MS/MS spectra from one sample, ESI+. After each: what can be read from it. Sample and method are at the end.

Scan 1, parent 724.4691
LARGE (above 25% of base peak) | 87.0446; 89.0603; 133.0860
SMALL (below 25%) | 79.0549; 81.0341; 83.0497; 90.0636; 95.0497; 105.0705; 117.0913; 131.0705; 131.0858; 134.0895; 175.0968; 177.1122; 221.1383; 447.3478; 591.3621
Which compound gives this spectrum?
Tentative composition C32H70NO16+. RT 184 s.
Possible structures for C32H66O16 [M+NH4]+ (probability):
  OCCOCCOCCOCCOCCOCCOCCOCCCCOCCOCCOCCOCCOCCOCCOCCO (in silico), p=8%
  CCOCCOCCOCCOCCOCCOCCOCCOCCOCCOCCOCCOCCOCCOCCOCCO, p=7%
  something else, p=85%
Assigned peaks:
  175.0968 C8H15O4+
  131.0705 C6H11O3+
  117.0913 C6H13O2+
  89.0603 C4H9O2+
  87.0446 C4H7O2+
  83.0497 C5H7O+
  81.0341 C5H5O+
  79.0549 C6H7+

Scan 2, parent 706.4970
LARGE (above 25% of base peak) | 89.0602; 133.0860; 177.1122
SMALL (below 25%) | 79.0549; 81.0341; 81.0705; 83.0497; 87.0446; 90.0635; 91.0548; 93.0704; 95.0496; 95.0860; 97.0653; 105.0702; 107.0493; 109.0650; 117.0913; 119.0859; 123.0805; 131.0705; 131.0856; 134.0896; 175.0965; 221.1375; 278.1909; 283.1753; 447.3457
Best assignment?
Ion C33H72NO14+, likely [M+NH4]+ of C33H68O14; structure open. RT 231 s.
Possible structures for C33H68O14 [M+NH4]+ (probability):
  CCCCCCCOCCOCCOCCOCCOCCOCCOCCOCCOCCOCCOCCOCCOCCO (in silico), p=20%
  something else, p=80%
Assigned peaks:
  283.1753 C12H27O7+
  131.0856 C10H11+
  131.0705 C6H11O3+
  117.0913 C6H13O2+
  105.0702 C8H9+
  95.0860 C7H11+
  95.0496 C6H7O+
  93.0704 C7H9+
  91.0548 C7H7+
  89.0602 C4H9O2+
  87.0446 C4H7O2+
  83.0497 C5H7O+
  81.0705 C6H9+
  81.0341 C5H5O+
  79.0549 C6H7+

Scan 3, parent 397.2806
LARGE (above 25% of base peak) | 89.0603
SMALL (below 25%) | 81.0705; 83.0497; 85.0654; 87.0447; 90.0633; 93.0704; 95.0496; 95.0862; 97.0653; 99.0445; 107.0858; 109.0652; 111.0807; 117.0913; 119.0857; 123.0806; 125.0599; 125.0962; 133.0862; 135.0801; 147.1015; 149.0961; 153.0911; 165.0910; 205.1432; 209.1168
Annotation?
Tentative composition C19H41O8+. A better scan would help confirm this. RT 186 s.
Assigned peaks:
  209.1168 C12H17O3+ loss of C7H24O5
  205.1432 C10H21O4+ loss of C9H20O4
  147.1015 C7H15O3+
  125.0962 C8H13O+
  123.0806 C8H11O+
  109.0652 C7H9O+
  107.0858 C8H11+
  99.0445 C5H7O2+
  89.0603 C4H9O2+
  87.0447 C4H7O2+

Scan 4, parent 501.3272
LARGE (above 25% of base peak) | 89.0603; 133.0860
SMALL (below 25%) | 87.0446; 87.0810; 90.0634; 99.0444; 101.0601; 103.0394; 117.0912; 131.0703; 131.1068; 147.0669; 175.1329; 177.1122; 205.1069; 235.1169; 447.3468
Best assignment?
Tentative composition C23H49O11+. RT 186 s.
Possible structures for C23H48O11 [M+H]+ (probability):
  CCCOCCOCCOCCOCCOCCOCCOCCOCCOCCOCCO, p=15%
  CC(C)OCCOCCOCCOCCOCCOCCOCCOCCOCCOCCO, p=13%
  something else, p=72%
Assigned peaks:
  205.1069 C9H17O5+
  175.1329 C9H19O3+
  131.1068 C7H15O2+
  131.0703 C6H11O3+
  117.0912 C6H13O2+
  103.0394 C4H7O3+
  89.0603 C4H9O2+
  87.0810 C5H11O+
  87.0446 C4H7O2+

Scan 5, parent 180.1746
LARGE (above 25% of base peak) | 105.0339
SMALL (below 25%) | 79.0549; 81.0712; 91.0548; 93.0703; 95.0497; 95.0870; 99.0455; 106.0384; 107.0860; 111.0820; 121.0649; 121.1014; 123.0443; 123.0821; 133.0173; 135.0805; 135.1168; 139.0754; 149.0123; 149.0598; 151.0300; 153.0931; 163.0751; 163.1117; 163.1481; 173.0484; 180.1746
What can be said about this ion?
Ion formula C12H22N+; adduct and structure open. Possibly formed in the source. Some main peaks are unassigned, so the spectrum may be mixed. RT 228 s.

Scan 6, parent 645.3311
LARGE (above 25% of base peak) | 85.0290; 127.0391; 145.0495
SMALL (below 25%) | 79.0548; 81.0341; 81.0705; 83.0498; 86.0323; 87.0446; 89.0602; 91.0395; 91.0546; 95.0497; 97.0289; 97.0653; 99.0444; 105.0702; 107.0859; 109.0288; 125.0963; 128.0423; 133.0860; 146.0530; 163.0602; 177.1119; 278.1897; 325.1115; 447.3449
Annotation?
Tentative composition C28H53O16+. Another ion of the same compound would help confirm this. RT 230 s.
Assigned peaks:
  163.0602 C6H11O5+
  145.0495 C6H9O4+
  127.0391 C6H7O3+
  125.0963 C8H13O+
  109.0288 C6H5O2+
  105.0702 C8H9+
  99.0444 C5H7O2+
  97.0289 C5H5O2+
  95.0497 C6H7O+
  91.0395 C3H7O3+
  89.0602 C4H9O2+
  87.0446 C4H7O2+
  85.0290 C4H5O2+
  83.0498 C5H7O+
  81.0341 C5H5O+
  79.0548 C6H7+

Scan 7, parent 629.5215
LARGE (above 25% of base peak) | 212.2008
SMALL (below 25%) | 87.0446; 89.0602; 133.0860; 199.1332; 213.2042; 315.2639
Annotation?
Tentative composition C34H69N4O6+. RT 221 s.
Possible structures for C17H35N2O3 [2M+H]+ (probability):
  carboxymethyl-[3-(decanoylamino)propyl]-dimethylazanium, CCCCCCCCCC(=O)NCCC[N+](C)(C)CC(=O)O, p=30%
  CCCCCCCCCC(=O)NCC(C)[N+](C)(C)CC(=O)O, p=4%
  something else, p=66%
Assigned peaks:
  315.2639 C17H35N2O3+
  212.2008 C13H26NO+
  87.0446 C4H7O2+

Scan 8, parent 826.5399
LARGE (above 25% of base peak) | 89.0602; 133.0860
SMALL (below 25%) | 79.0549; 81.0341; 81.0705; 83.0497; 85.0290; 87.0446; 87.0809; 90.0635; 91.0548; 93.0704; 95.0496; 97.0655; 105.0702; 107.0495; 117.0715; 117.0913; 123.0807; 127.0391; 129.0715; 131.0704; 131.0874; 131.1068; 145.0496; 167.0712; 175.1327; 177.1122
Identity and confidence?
Low-mass fragments fit 131.1068 C7H15O2+, 117.0913 C6H13O2+, 107.0495 C7H7O+, 105.0702 C8H9+, 95.0496 C6H7O+, 93.0704 C7H9+, 91.0548 C7H7+, 89.0602 C4H9O2+, 87.0809 C5H11O+, 87.0446 C4H7O2+, 85.0290 C4H5O2+, 83.0497 C5H7O+, 81.0341 C5H5O+, 79.0549 C6H7+. Often a marker: 89.0602 (polyethylene glycol unit); isomers are possible. No formula scored well. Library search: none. RT 205 s.

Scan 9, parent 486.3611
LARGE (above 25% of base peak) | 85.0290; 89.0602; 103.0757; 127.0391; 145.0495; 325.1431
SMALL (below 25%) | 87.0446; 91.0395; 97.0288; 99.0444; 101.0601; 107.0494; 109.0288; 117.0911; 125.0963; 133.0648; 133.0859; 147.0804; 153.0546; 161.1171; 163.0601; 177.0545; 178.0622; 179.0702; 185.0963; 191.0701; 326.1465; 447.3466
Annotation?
Low-mass fragments fit 127.0391 C6H7O3+, 125.0963 C8H13O+, 117.0911 C6H13O2+, 109.0288 C6H5O2+, 107.0494 C7H7O+, 103.0757 C5H11O2+, 101.0601 C5H9O2+, 99.0444 C5H7O2+, 97.0288 C5H5O2+, 91.0395 C3H7O3+, 89.0602 C4H9O2+, 87.0446 C4H7O2+, 85.0290 C4H5O2+. Often a marker: 89.0602 (polyethylene glycol unit); isomers are possible. No formula scored well. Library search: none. RT 222 s.

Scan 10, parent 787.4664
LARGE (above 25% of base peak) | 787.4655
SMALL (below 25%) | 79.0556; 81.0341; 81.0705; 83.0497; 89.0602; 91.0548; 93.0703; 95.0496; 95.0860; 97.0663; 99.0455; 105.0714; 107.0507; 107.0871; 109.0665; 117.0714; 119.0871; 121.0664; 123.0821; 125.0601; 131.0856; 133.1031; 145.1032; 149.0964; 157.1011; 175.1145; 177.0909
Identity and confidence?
Low-mass fragments fit 157.1011 C12H13+, 149.0964 C10H13O+, 131.0856 C10H11+, 125.0601 C7H9O2+, 95.0860 C7H11+, 95.0496 C6H7O+, 93.0703 C7H9+, 91.0548 C7H7+, 89.0602 C4H9O2+, 83.0497 C5H7O+, 81.0705 C6H9+, 81.0341 C5H5O+. Often a marker: 91.0548 (benzyl or tropylium), 89.0602 (polyethylene glycol unit); isomers are possible. No formula scored well. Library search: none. RT 203 s.

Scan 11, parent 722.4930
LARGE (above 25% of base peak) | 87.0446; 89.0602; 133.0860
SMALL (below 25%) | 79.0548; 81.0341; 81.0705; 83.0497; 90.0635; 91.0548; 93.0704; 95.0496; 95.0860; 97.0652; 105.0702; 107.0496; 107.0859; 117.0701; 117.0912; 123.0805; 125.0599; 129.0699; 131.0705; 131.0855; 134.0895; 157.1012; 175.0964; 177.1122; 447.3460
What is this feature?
Low-mass fragments fit 131.0855 C10H11+, 131.0705 C6H11O3+, 105.0702 C8H9+, 95.0496 C6H7O+, 93.0704 C7H9+, 91.0548 C7H7+, 89.0602 C4H9O2+, 87.0446 C4H7O2+, 83.0497 C5H7O+, 81.0705 C6H9+, 81.0341 C5H5O+, 79.0548 C6H7+. Often a marker: 89.0602 (polyethylene glycol unit); isomers are possible. No formula scored well. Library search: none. RT 209 s.

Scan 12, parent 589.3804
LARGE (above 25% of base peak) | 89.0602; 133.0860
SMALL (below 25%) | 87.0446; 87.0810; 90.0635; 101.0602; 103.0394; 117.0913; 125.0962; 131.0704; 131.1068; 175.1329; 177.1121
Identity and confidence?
Tentative composition C27H57O13+. Another ion of the same compound would help confirm this. RT 193 s.
Assigned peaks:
  175.1329 C9H19O3+
  131.1068 C7H15O2+
  117.0913 C6H13O2+
  103.0394 C4H7O3+
  89.0602 C4H9O2+
  87.0810 C5H11O+
  87.0446 C4H7O2+

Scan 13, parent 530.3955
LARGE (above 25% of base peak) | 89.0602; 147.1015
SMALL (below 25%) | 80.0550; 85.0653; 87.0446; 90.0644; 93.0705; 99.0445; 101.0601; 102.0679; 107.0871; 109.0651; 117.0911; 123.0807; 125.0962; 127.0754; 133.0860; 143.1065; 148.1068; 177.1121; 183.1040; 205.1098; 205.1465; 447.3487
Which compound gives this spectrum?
Low-mass fragments fit 125.0962 C8H13O+, 117.0911 C6H13O2+, 99.0445 C5H7O2+, 89.0602 C4H9O2+, 87.0446 C4H7O2+. Often a marker: 89.0602 (polyethylene glycol unit); isomers are possible. No formula scored well. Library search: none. RT 224 s.

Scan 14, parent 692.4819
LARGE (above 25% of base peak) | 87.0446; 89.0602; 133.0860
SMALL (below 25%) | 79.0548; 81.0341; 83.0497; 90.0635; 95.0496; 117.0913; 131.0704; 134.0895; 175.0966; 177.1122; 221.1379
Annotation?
Tentative composition C32H70NO14+. Likely class: Organooxygen compounds. RT 218 s.
Possible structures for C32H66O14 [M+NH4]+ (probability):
  CC(CO)OCC(C)OCC(C)OCC(C)OCC(C)OCC(C)OCCOCCOCCOCCOCCOCCOCCO (in silico), p=10%
  something else, p=90%
Assigned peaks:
  221.1379 C10H21O5+
  131.0704 C6H11O3+
  117.0913 C6H13O2+
  95.0496 C6H7O+
  89.0602 C4H9O2+
  87.0446 C4H7O2+
  83.0497 C5H7O+
  81.0341 C5H5O+
  79.0548 C6H7+

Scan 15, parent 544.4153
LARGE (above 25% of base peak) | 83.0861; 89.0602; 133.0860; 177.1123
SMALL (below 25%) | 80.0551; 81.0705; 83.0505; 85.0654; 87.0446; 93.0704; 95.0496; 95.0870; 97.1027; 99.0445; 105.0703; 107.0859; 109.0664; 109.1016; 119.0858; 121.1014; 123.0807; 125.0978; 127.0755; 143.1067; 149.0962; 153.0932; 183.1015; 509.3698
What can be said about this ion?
Low-mass fragments fit 149.0962 C10H13O+, 143.1067 C8H15O2+, 127.0755 C7H11O2+, 123.0807 C8H11O+, 121.1014 C9H13+, 119.0858 C9H11+, 109.1016 C8H13+, 107.0859 C8H11+, 105.0703 C8H9+, 99.0445 C5H7O2+, 95.0496 C6H7O+, 93.0704 C7H9+, 89.0602 C4H9O2+, 87.0446 C4H7O2+, 85.0654 C5H9O+, 83.0861 C6H11+, 81.0705 C6H9+. Often a marker: 89.0602 (polyethylene glycol unit); isomers are possible. No formula scored well. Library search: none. RT 233 s.

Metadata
Source given for the study: environmental samples
Instrument: Q-Exactive
Preparation in this study: Swabs of environmental surfaces, extracted and analysed by untargeted LC-MS/MS on a Q-Exactive.
Setting: human habitat
Material: environmental swab
Title: MS Human Habitat Group 2
Repository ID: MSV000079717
